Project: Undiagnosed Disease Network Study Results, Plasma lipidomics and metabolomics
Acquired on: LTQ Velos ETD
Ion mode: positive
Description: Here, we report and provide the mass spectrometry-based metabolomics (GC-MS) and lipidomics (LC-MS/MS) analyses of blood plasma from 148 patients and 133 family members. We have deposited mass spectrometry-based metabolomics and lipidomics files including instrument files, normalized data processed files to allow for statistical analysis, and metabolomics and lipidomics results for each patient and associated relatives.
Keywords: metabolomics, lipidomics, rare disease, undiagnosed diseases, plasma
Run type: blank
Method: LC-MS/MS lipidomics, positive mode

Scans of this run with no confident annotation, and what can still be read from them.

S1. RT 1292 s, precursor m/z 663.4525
mz=647.5474 int=0.044; mz=608.3953 int=0.289 (C38H57O4P+•); mz=607.3915 int=0.029; mz=552.3324 int=0.892 (C34H49O4P+•); mz=551.3288 int=0.208 (C34H48O4P+); mz=496.2691 int=1.000; mz=495.2661 int=0.406 (C30H40O4P+); mz=440.2068 int=0.104; mz=439.2027 int=0.066 (C26H32O4P+); mz=395.2651 int=0.029
Assignment: Likely Tris(2,4-di-tert-butylphenyl)phosphate, CC(C)(C)c1ccc(OP(=O)(Oc2ccc(C(C)(C)C)cc2C(C)(C)C)Oc2ccc(C(C)(C)C)cc2C(C)(C)C)c(C(C)(C)C)c1 (C42H63O4P, [M+H]+).
Ranked candidates for C42H63O4P [M+H]+: Tris(2,4-di-tert-butylphenyl)phosphate, CC(C)(C)c1ccc(OP(=O)(Oc2ccc(C(C)(C)C)cc2C(C)(C)C)Oc2ccc(C(C)(C)C)cc2C(C)(C)C)c(C(C)(C)C)c1 82% | other 18%

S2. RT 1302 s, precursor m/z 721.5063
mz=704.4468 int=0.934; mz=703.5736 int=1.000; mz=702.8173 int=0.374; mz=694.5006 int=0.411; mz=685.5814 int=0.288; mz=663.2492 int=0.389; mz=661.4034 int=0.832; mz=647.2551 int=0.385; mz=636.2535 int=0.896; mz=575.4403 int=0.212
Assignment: Best ion formula, uncertain: C38H73O12+. A better scan would help confirm this. Some main peaks are unassigned, so the spectrum may be mixed.

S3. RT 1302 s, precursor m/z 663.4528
mz=647.5476 int=0.048; mz=608.3954 int=0.312 (C38H57O4P+•); mz=607.3925 int=0.034; mz=552.3326 int=0.902 (C34H49O4P+•); mz=551.3289 int=0.204 (C34H48O4P+); mz=496.2693 int=1.000; mz=495.2662 int=0.420 (C30H40O4P+); mz=440.2068 int=0.122; mz=439.2033 int=0.065 (C26H32O4P+); mz=395.2642 int=0.036
Assignment: Likely Tris(2,4-di-tert-butylphenyl)phosphate, CC(C)(C)c1ccc(OP(=O)(Oc2ccc(C(C)(C)C)cc2C(C)(C)C)Oc2ccc(C(C)(C)C)cc2C(C)(C)C)c(C(C)(C)C)c1 (C42H63O4P, [M+H]+). Likely class: Organic phosphoric acids and derivatives.
Ranked candidates for C42H63O4P [M+H]+: Tris(2,4-di-tert-butylphenyl)phosphate, CC(C)(C)c1ccc(OP(=O)(Oc2ccc(C(C)(C)C)cc2C(C)(C)C)Oc2ccc(C(C)(C)C)cc2C(C)(C)C)c(C(C)(C)C)c1 81% | other 19%

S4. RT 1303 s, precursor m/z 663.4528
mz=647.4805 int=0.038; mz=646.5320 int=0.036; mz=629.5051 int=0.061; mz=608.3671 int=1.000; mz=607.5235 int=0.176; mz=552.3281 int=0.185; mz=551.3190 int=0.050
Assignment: The ion is C42H64O4P+. A better scan would help confirm this. Some main peaks are unassigned, so the spectrum may be mixed.

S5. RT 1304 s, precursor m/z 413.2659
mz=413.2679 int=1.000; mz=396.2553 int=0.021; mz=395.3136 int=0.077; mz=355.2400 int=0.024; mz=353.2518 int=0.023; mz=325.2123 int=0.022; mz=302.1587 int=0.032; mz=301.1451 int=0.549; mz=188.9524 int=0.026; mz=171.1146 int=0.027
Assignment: Best ion formula, uncertain: C24H38NaO4+.

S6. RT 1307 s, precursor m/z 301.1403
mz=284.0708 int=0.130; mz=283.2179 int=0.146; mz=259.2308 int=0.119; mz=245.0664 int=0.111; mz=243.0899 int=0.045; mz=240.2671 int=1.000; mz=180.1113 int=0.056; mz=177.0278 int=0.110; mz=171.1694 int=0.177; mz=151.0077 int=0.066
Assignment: Best ion formula, uncertain: C16H22NaO4+. A better scan would help confirm this.

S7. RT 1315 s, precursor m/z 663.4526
mz=647.5470 int=0.063; mz=629.5359 int=0.035; mz=608.3951 int=0.300 (C38H57O4P+•); mz=552.3324 int=0.887 (C34H49O4P+•); mz=551.3286 int=0.211 (C34H48O4P+); mz=496.2691 int=1.000; mz=495.2661 int=0.412 (C30H40O4P+); mz=440.2066 int=0.120; mz=439.2034 int=0.061 (C26H32O4P+); mz=395.2649 int=0.049
Assignment: Likely Tris(2,4-di-tert-butylphenyl)phosphate, CC(C)(C)c1ccc(OP(=O)(Oc2ccc(C(C)(C)C)cc2C(C)(C)C)Oc2ccc(C(C)(C)C)cc2C(C)(C)C)c(C(C)(C)C)c1 (C42H63O4P, [M+H]+).
Ranked candidates for C42H63O4P [M+H]+: Tris(2,4-di-tert-butylphenyl)phosphate, CC(C)(C)c1ccc(OP(=O)(Oc2ccc(C(C)(C)C)cc2C(C)(C)C)Oc2ccc(C(C)(C)C)cc2C(C)(C)C)c(C(C)(C)C)c1 81% | other 19%

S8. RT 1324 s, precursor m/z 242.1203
mz=225.0894 int=0.562; mz=224.0867 int=1.000 (C12H16O2S+•); mz=214.0960 int=0.103; mz=200.0799 int=0.297; mz=198.2443 int=0.146; mz=196.1685 int=0.165; mz=184.0570 int=0.144; mz=182.0637 int=0.923 (C9H12NOS+); mz=169.1982 int=0.134; mz=98.0427 int=0.198
Assignment: Best ion formula, uncertain: C12H20NO2S+.
Ranked candidates for C12H19NO2S [M+H]+: CCSc1cc(OC)c(CCN)cc1OC 46% | other 54%

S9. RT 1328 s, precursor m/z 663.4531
mz=647.5464 int=0.066; mz=608.3957 int=0.290 (C38H57O4P+•); mz=607.3912 int=0.035; mz=552.3326 int=0.894 (C34H49O4P+•); mz=551.3292 int=0.211 (C34H48O4P+); mz=496.2694 int=1.000; mz=495.2662 int=0.408 (C30H40O4P+); mz=440.2071 int=0.105; mz=439.2036 int=0.073 (C26H32O4P+); mz=395.2643 int=0.060
Assignment: Likely Tris(2,4-di-tert-butylphenyl)phosphate, CC(C)(C)c1ccc(OP(=O)(Oc2ccc(C(C)(C)C)cc2C(C)(C)C)Oc2ccc(C(C)(C)C)cc2C(C)(C)C)c(C(C)(C)C)c1 (C42H63O4P, [M+H]+).
Ranked candidates for C42H63O4P [M+H]+: Tris(2,4-di-tert-butylphenyl)phosphate, CC(C)(C)c1ccc(OP(=O)(Oc2ccc(C(C)(C)C)cc2C(C)(C)C)Oc2ccc(C(C)(C)C)cc2C(C)(C)C)c(C(C)(C)C)c1 81% | other 19%

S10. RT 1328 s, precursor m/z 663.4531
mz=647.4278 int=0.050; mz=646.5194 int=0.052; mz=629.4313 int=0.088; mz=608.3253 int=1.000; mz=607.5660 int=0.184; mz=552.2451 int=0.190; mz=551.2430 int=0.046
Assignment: The ion is C42H64O4P+. A better scan would help confirm this. Some main peaks are unassigned, so the spectrum may be mixed.

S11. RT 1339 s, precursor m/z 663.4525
mz=647.5473 int=0.084; mz=629.5353 int=0.044; mz=608.3953 int=0.296 (C38H57O4P+•); mz=552.3325 int=0.876 (C34H49O4P+•); mz=551.3289 int=0.194 (C34H48O4P+); mz=496.2692 int=1.000; mz=495.2661 int=0.403 (C30H40O4P+); mz=440.2068 int=0.112; mz=439.2032 int=0.074 (C26H32O4P+); mz=395.2646 int=0.069
Assignment: Likely Tris(2,4-di-tert-butylphenyl)phosphate, CC(C)(C)c1ccc(OP(=O)(Oc2ccc(C(C)(C)C)cc2C(C)(C)C)Oc2ccc(C(C)(C)C)cc2C(C)(C)C)c(C(C)(C)C)c1 (C42H63O4P, [M+H]+).
Ranked candidates for C42H63O4P [M+H]+: Tris(2,4-di-tert-butylphenyl)phosphate, CC(C)(C)c1ccc(OP(=O)(Oc2ccc(C(C)(C)C)cc2C(C)(C)C)Oc2ccc(C(C)(C)C)cc2C(C)(C)C)c(C(C)(C)C)c1 81% | other 19%

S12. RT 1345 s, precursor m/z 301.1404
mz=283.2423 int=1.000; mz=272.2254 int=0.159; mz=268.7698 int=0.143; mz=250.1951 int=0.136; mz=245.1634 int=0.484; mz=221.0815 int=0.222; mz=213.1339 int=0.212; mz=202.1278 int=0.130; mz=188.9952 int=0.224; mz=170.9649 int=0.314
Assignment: The ion is C16H22NaO4+. Another ion of the same compound would help confirm this.

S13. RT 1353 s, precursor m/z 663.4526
mz=647.5464 int=0.097; mz=629.5357 int=0.050; mz=608.3956 int=0.277 (C38H57O4P+•); mz=552.3324 int=0.863 (C34H49O4P+•); mz=551.3286 int=0.206 (C34H48O4P+); mz=496.2691 int=1.000; mz=495.2661 int=0.417 (C30H40O4P+); mz=440.2072 int=0.109; mz=439.2028 int=0.071 (C26H32O4P+); mz=395.2648 int=0.088
Assignment: Likely Tris(2,4-di-tert-butylphenyl)phosphate, CC(C)(C)c1ccc(OP(=O)(Oc2ccc(C(C)(C)C)cc2C(C)(C)C)Oc2ccc(C(C)(C)C)cc2C(C)(C)C)c(C(C)(C)C)c1 (C42H63O4P, [M+H]+).
Ranked candidates for C42H63O4P [M+H]+: Tris(2,4-di-tert-butylphenyl)phosphate, CC(C)(C)c1ccc(OP(=O)(Oc2ccc(C(C)(C)C)cc2C(C)(C)C)Oc2ccc(C(C)(C)C)cc2C(C)(C)C)c(C(C)(C)C)c1 81% | other 19%

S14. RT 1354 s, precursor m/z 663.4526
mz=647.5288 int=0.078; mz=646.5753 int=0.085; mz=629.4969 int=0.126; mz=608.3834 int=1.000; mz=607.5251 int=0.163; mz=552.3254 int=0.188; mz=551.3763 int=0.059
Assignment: The ion is C42H64O4P+. A better scan would help confirm this. Some main peaks are unassigned, so the spectrum may be mixed.

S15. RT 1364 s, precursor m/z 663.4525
mz=647.5471 int=0.118; mz=629.5342 int=0.070; mz=608.3953 int=0.292 (C38H57O4P+•); mz=552.3323 int=0.872 (C34H49O4P+•); mz=551.3285 int=0.206 (C34H48O4P+); mz=496.2690 int=1.000; mz=495.2659 int=0.394 (C30H40O4P+); mz=440.2070 int=0.103; mz=439.2033 int=0.066 (C26H32O4P+); mz=395.2645 int=0.100
Assignment: Likely Tris(2,4-di-tert-butylphenyl)phosphate, CC(C)(C)c1ccc(OP(=O)(Oc2ccc(C(C)(C)C)cc2C(C)(C)C)Oc2ccc(C(C)(C)C)cc2C(C)(C)C)c(C(C)(C)C)c1 (C42H63O4P, [M+H]+). Likely class: Organic phosphoric acids and derivatives.
Ranked candidates for C42H63O4P [M+H]+: Tris(2,4-di-tert-butylphenyl)phosphate, CC(C)(C)c1ccc(OP(=O)(Oc2ccc(C(C)(C)C)cc2C(C)(C)C)Oc2ccc(C(C)(C)C)cc2C(C)(C)C)c(C(C)(C)C)c1 80% | other 20%

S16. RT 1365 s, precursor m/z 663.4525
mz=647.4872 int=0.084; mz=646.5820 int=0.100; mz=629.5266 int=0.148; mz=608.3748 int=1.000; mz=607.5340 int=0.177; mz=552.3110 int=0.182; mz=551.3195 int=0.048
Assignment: The ion is C42H64O4P+. A better scan would help confirm this. Some main peaks are unassigned, so the spectrum may be mixed.

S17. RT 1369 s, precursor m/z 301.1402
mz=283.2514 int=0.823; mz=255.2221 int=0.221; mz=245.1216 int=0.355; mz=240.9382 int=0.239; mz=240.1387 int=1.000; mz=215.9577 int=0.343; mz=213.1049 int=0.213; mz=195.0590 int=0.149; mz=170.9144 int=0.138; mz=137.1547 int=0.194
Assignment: Best ion formula, uncertain: C16H22NaO4+. A better scan would help confirm this.

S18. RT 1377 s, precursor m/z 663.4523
mz=647.5469 int=0.139; mz=629.5353 int=0.074; mz=608.3953 int=0.294 (C38H57O4P+•); mz=552.3325 int=0.875 (C34H49O4P+•); mz=551.3287 int=0.202 (C34H48O4P+); mz=496.2691 int=1.000; mz=495.2660 int=0.407 (C30H40O4P+); mz=440.2071 int=0.103; mz=439.2036 int=0.075 (C26H32O4P+); mz=395.2645 int=0.114
Assignment: Likely Tris(2,4-di-tert-butylphenyl)phosphate, CC(C)(C)c1ccc(OP(=O)(Oc2ccc(C(C)(C)C)cc2C(C)(C)C)Oc2ccc(C(C)(C)C)cc2C(C)(C)C)c(C(C)(C)C)c1 (C42H63O4P, [M+H]+).
Ranked candidates for C42H63O4P [M+H]+: Tris(2,4-di-tert-butylphenyl)phosphate, CC(C)(C)c1ccc(OP(=O)(Oc2ccc(C(C)(C)C)cc2C(C)(C)C)Oc2ccc(C(C)(C)C)cc2C(C)(C)C)c(C(C)(C)C)c1 80% | other 20%

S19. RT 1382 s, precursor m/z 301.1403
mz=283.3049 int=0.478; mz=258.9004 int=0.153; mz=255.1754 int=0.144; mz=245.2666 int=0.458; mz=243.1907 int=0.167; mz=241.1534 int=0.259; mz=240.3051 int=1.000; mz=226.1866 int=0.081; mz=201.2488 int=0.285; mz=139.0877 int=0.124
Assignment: The ion is C16H22NaO4+. Another ion of the same compound would help confirm this.

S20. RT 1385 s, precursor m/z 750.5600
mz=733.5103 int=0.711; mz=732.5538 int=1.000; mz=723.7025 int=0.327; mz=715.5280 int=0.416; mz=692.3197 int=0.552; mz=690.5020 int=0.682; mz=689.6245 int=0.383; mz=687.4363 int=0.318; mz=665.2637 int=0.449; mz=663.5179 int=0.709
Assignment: Mass differences fit H2O to 732.5538, H2O + NH3 to 715.5280.

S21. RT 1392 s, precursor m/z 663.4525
mz=647.5468 int=0.167; mz=629.5352 int=0.093; mz=608.3954 int=0.305 (C38H57O4P+•); mz=552.3324 int=0.884 (C34H49O4P+•); mz=551.3289 int=0.199 (C34H48O4P+); mz=496.2691 int=1.000; mz=495.2661 int=0.400 (C30H40O4P+); mz=440.2068 int=0.114; mz=439.2031 int=0.073 (C26H32O4P+); mz=395.2645 int=0.136
Assignment: Likely Tris(2,4-di-tert-butylphenyl)phosphate, CC(C)(C)c1ccc(OP(=O)(Oc2ccc(C(C)(C)C)cc2C(C)(C)C)Oc2ccc(C(C)(C)C)cc2C(C)(C)C)c(C(C)(C)C)c1 (C42H63O4P, [M+H]+). Likely class: Organic phosphoric acids and derivatives.
Ranked candidates for C42H63O4P [M+H]+: Tris(2,4-di-tert-butylphenyl)phosphate, CC(C)(C)c1ccc(OP(=O)(Oc2ccc(C(C)(C)C)cc2C(C)(C)C)Oc2ccc(C(C)(C)C)cc2C(C)(C)C)c(C(C)(C)C)c1 80% | other 20%

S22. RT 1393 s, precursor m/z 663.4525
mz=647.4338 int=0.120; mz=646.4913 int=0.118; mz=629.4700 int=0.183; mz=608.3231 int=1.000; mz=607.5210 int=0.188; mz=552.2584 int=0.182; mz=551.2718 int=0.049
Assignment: The ion is C42H64O4P+. A better scan would help confirm this. Some main peaks are unassigned, so the spectrum may be mixed.

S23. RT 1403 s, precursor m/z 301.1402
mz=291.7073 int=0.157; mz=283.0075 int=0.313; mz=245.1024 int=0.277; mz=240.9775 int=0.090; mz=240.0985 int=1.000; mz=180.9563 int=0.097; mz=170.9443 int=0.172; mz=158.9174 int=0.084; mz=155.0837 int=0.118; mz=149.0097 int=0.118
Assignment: The ion is C16H22NaO4+. Another ion of the same compound would help confirm this.

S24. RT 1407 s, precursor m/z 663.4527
mz=647.5468 int=0.203; mz=629.5355 int=0.104; mz=608.3954 int=0.274 (C38H57O4P+•); mz=552.3326 int=0.845 (C34H49O4P+•); mz=551.3289 int=0.193 (C34H48O4P+); mz=496.2692 int=1.000; mz=495.2662 int=0.390 (C30H40O4P+); mz=440.2070 int=0.116; mz=439.2035 int=0.067 (C26H32O4P+); mz=395.2645 int=0.147
Assignment: Likely Tris(2,4-di-tert-butylphenyl)phosphate, CC(C)(C)c1ccc(OP(=O)(Oc2ccc(C(C)(C)C)cc2C(C)(C)C)Oc2ccc(C(C)(C)C)cc2C(C)(C)C)c(C(C)(C)C)c1 (C42H63O4P, [M+H]+). Likely class: Organic phosphoric acids and derivatives.
Ranked candidates for C42H63O4P [M+H]+: Tris(2,4-di-tert-butylphenyl)phosphate, CC(C)(C)c1ccc(OP(=O)(Oc2ccc(C(C)(C)C)cc2C(C)(C)C)Oc2ccc(C(C)(C)C)cc2C(C)(C)C)c(C(C)(C)C)c1 80% | other 20%

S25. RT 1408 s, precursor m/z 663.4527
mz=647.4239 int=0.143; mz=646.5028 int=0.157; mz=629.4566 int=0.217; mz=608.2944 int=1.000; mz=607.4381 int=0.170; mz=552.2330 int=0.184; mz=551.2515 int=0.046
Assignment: The ion is C42H64O4P+. A better scan would help confirm this. Some main peaks are unassigned, so the spectrum may be mixed.

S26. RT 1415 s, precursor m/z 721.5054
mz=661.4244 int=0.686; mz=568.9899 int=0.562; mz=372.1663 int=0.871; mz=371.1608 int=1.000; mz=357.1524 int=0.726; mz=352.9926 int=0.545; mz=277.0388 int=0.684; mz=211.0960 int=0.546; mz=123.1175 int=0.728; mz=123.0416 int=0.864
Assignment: Best ion formula, uncertain: C38H74O10P+. A better scan would help confirm this.

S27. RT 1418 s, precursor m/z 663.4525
mz=647.5471 int=0.210; mz=629.5352 int=0.121; mz=608.3954 int=0.315 (C38H57O4P+•); mz=552.3326 int=0.895 (C34H49O4P+•); mz=551.3289 int=0.214 (C34H48O4P+); mz=496.2692 int=1.000; mz=495.2661 int=0.408 (C30H40O4P+); mz=440.2065 int=0.118; mz=395.2645 int=0.182; mz=377.2537 int=0.077
Assignment: Likely Tris(2,4-di-tert-butylphenyl)phosphate, CC(C)(C)c1ccc(OP(=O)(Oc2ccc(C(C)(C)C)cc2C(C)(C)C)Oc2ccc(C(C)(C)C)cc2C(C)(C)C)c(C(C)(C)C)c1 (C42H63O4P, [M+H]+). Likely class: Organic phosphoric acids and derivatives.
Ranked candidates for C42H63O4P [M+H]+: Tris(2,4-di-tert-butylphenyl)phosphate, CC(C)(C)c1ccc(OP(=O)(Oc2ccc(C(C)(C)C)cc2C(C)(C)C)Oc2ccc(C(C)(C)C)cc2C(C)(C)C)c(C(C)(C)C)c1 79% | other 21%

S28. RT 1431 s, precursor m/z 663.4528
mz=647.5474 int=0.234; mz=629.5356 int=0.116; mz=608.3955 int=0.293 (C38H57O4P+•); mz=552.3328 int=0.895 (C34H49O4P+•); mz=551.3290 int=0.208 (C34H48O4P+); mz=496.2695 int=1.000; mz=495.2663 int=0.399 (C30H40O4P+); mz=440.2069 int=0.114; mz=395.2648 int=0.192; mz=377.2543 int=0.081
Assignment: Likely Tris(2,4-di-tert-butylphenyl)phosphate, CC(C)(C)c1ccc(OP(=O)(Oc2ccc(C(C)(C)C)cc2C(C)(C)C)Oc2ccc(C(C)(C)C)cc2C(C)(C)C)c(C(C)(C)C)c1 (C42H63O4P, [M+H]+).
Ranked candidates for C42H63O4P [M+H]+: Tris(2,4-di-tert-butylphenyl)phosphate, CC(C)(C)c1ccc(OP(=O)(Oc2ccc(C(C)(C)C)cc2C(C)(C)C)Oc2ccc(C(C)(C)C)cc2C(C)(C)C)c(C(C)(C)C)c1 79% | other 21%

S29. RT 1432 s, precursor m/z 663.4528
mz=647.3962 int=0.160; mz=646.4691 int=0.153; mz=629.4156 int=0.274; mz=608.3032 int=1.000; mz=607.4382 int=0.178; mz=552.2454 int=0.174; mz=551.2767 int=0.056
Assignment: The ion is C42H64O4P+. A better scan would help confirm this. Some main peaks are unassigned, so the spectrum may be mixed.

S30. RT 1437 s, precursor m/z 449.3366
mz=431.3126 int=0.541; mz=415.8271 int=0.444; mz=361.3029 int=0.405; mz=337.2404 int=0.462 (C23H31NO+•); mz=123.1162 int=0.856 (C9H15+); mz=121.1011 int=0.384 (C9H13+); mz=119.8389 int=0.386; mz=109.1011 int=1.000 (C8H13+); mz=97.1011 int=0.526 (C7H13+); mz=95.0857 int=0.388 (C7H11+)
Assignment: Best ion formula, uncertain: C26H45N2O4+. A better scan would help confirm this.

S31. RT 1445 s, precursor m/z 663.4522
mz=647.5472 int=0.264; mz=629.5353 int=0.139; mz=608.3956 int=0.282 (C38H57O4P+•); mz=552.3327 int=0.871 (C34H49O4P+•); mz=551.3290 int=0.204 (C34H48O4P+); mz=496.2694 int=1.000; mz=495.2663 int=0.396 (C30H40O4P+); mz=440.2067 int=0.110; mz=395.2647 int=0.220; mz=140.9673 int=0.096
Assignment: Likely Tris(2,4-di-tert-butylphenyl)phosphate, CC(C)(C)c1ccc(OP(=O)(Oc2ccc(C(C)(C)C)cc2C(C)(C)C)Oc2ccc(C(C)(C)C)cc2C(C)(C)C)c(C(C)(C)C)c1 (C42H63O4P, [M+H]+).
Ranked candidates for C42H63O4P [M+H]+: Tris(2,4-di-tert-butylphenyl)phosphate, CC(C)(C)c1ccc(OP(=O)(Oc2ccc(C(C)(C)C)cc2C(C)(C)C)Oc2ccc(C(C)(C)C)cc2C(C)(C)C)c(C(C)(C)C)c1 79% | other 21%

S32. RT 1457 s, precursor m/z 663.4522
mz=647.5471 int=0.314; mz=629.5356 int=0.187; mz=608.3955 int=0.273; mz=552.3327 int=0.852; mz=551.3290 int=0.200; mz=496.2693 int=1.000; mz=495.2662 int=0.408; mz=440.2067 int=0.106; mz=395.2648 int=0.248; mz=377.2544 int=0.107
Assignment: Best ion formula, uncertain: C42H64O4P+.

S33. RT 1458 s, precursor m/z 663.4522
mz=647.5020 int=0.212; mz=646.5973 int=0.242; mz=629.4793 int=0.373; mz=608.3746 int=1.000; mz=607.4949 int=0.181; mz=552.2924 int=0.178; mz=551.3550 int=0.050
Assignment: The ion is C42H64O4P+. A better scan would help confirm this. Some main peaks are unassigned, so the spectrum may be mixed.

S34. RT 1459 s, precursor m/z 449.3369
mz=431.3118 int=0.480; mz=389.2334 int=0.455; mz=361.3091 int=0.542 (C24H41O2+); mz=337.2330 int=0.657; mz=335.1776 int=0.366; mz=151.1484 int=0.538 (C11H19+); mz=123.1166 int=0.879 (C9H15+); mz=123.0810 int=0.410 (C8H11O+); mz=109.1008 int=1.000 (C8H13+); mz=95.0849 int=0.517 (C7H11+)
Assignment: Best ion formula, uncertain: C26H45N2O4+.
